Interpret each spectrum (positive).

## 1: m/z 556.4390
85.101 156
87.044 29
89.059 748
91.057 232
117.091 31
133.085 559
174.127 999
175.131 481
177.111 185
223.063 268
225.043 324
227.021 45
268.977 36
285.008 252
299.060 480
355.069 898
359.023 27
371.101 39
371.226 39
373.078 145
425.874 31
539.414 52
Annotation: Ion formula probably C28H62NO9+. Retention time: 10.7 min.

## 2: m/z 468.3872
83.085 10
85.101 250 C6H13+
87.044 33
89.059 999
97.101 41 C7H13+
99.117 42 C7H15+
105.034 12
107.070 20
113.132 20
117.091 13
133.064 20
133.085 676
169.195 19
177.112 221
195.123 17
229.216 16
239.147 19
257.247 63 C16H33O2+
283.174 260 C12H27O7+
301.271 43
447.345 30
451.361 204 C24H51O7+ (loss of NH3)
Annotation: Likely formula C24H50O7 ([M+NH4]+, ion C24H54NO7+). Class: Organooxygen compounds. Confidence 0.82. Retention time: 10.7 min.
Candidates for C24H50O7 [M+NH4]+, with the chance of each: Hexaethylene glycol monododecyl ether, CCCCCCCCCCCCOCCOCCOCCOCCOCCOCCO, p=0.38; CCCCCCCCCCC(C)OCCOCCOCCOCCOCCOCCO (in silico), p=0.05; other, p=0.57

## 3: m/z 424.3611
81.069 12
85.101 215 C6H13+
87.043 14
89.059 999
95.085 15
97.101 39
99.116 18
111.116 25
113.132 21
114.127 12
117.054 131 C5H9O3+
117.090 19
133.085 665
149.023 16
151.096 51 C6H15O4+
169.194 14
177.111 116
195.121 24
239.148 360 C10H23O6+
257.246 20
363.308 14
407.335 271 C22H47O6+ (loss of NH3)
Annotation: [M+NH4]+ of C22H46O6; probably Laureth-5, CCCCCCCCCCCCOCCOCCOCCOCCOCCO or a near isomer. Class: Organooxygen compounds. Confidence 0.82. Retention time: 10.7 min.
Candidates for C22H46O6 [M+NH4]+, with the chance of each: Laureth-5, CCCCCCCCCCCCOCCOCCOCCOCCOCCO, p=0.82; other, p=0.18

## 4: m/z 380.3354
81.070 16
85.101 258 C6H13+
89.059 999
95.085 41 C7H11+
97.101 45 C7H13+
99.116 20
107.070 71 C4H11O3+
109.101 37
111.116 19
113.132 15
119.085 19
133.085 501
151.096 92 C6H15O4+
167.993 17
175.147 39
177.112 116
193.158 18
195.122 687 C8H19O5+
228.195 81
293.210 16
331.262 17
363.309 499 C20H43O5+ (loss of NH3)
Annotation: [M+NH4]+ of C20H42O5; probably 3,6,9,12-Tetraoxatetracosan-1-ol, CCCCCCCCCCCCOCCOCCOCCOCCO or a near isomer. Class: Organooxygen compounds. Confidence 0.83. Retention time: 10.7 min.
Candidates for C20H42O5 [M+NH4]+, with the chance of each: 3,6,9,12-Tetraoxatetracosan-1-ol, CCCCCCCCCCCCOCCOCCOCCOCCO, p=0.83; 2-[2-[2-[2-(3-methylundecoxy)ethoxy]ethoxy]ethoxy]ethanol, CCCCCCCCC(C)CCOCCOCCOCCOCCO, p=0.06; other, p=0.11

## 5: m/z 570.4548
83.085 32
85.101 309 C6H13+
87.044 56 C4H7O2+
89.059 999 C4H9O2+
97.101 32
99.117 39
111.116 50 C8H15+
113.132 33
117.090 51 C6H13O2+
125.132 28
133.085 717 C6H13O3+
177.111 202 C8H17O4+
221.138 41 C10H21O5+
227.200 23
239.148 26
271.262 31
283.174 31
315.288 39
327.199 24
371.226 98 C16H35O9+
553.429 146 C29H61O9+ (loss of NH3)
570.454 41 C29H64NO9+ (precursor)
Annotation: Likely formula C29H60O9 ([M+NH4]+, ion C29H64NO9+). Class: Organooxygen compounds. Confidence 0.97. Retention time: 10.8 min.
Candidates for C29H60O9 [M+NH4]+, with the chance of each: CCCCCCCCCCCCCOCCOCCOCCOCCOCCOCCOCCOCCO, p=0.24; CCCCCCCCCCCCOCCOCCOCCOCCOCCOCCOCCOCCOC, p=0.04; CC(C)CCCCCCCCCCOCCOCCOCCOCCOCCOCCOCCOCCO, p=0.03; other, p=0.69

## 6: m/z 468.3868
83.085 19
85.101 166 C6H13+
87.044 25
89.059 999
97.101 39
99.116 23
107.070 10
111.116 29
113.132 14
117.090 32
133.085 490
169.194 15
177.111 148
195.122 22
213.220 14
221.137 15
239.148 21
257.246 76 C16H33O2+
283.173 115 C12H27O7+
301.272 31
407.335 11
451.361 166 C24H51O7+ (loss of NH3)
Annotation: Likely formula C24H50O7 ([M+NH4]+, ion C24H54NO7+). Class: Organooxygen compounds. Confidence 0.82. Retention time: 10.9 min.
Candidates for C24H50O7 [M+NH4]+, with the chance of each: Hexaethylene glycol monododecyl ether, CCCCCCCCCCCCOCCOCCOCCOCCOCCOCCO, p=0.38; CCCCCCCCCCC(C)OCCOCCOCCOCCOCCOCCO (in silico), p=0.05; other, p=0.57

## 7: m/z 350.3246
83.085 14
85.101 330 C6H13+
89.059 765
95.085 10
99.116 29
107.070 52 C4H11O3+
111.116 13
113.132 23
127.148 14
133.085 251
151.096 999 C6H15O4+
319.282 32
333.299 232 C19H41O4+ (loss of NH3)
Annotation: Tentatively 2-[2-(2-tridecoxyethoxy)ethoxy]ethanol, CCCCCCCCCCCCCOCCOCCOCCO or a related isomer (C19H40O4, [M+NH4]+). Class: Organooxygen compounds. Confidence 0.57. Retention time: 10.9 min.
Candidates for C19H40O4 [M+NH4]+, with the chance of each: 2-[2-(2-tridecoxyethoxy)ethoxy]ethanol, CCCCCCCCCCCCCOCCOCCOCCO, p=0.57; other, p=0.43

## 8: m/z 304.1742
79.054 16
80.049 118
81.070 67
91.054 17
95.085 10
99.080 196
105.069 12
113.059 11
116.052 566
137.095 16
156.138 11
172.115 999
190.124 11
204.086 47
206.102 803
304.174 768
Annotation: Ion formula probably C14H26NO6+. The call may need more than this one scan. Retention time: 10.9 min.

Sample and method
Source given for the study: environmental samples
Instrument: Q Exactive
Run details: setting: Amazon rain-forest soil; method: C18 reverse phase, positive mode, Q Exactive; material: soil dissolved organic matter; extract: solid phase extraction (PPL), methanol
Study: Soil DOM
Tags: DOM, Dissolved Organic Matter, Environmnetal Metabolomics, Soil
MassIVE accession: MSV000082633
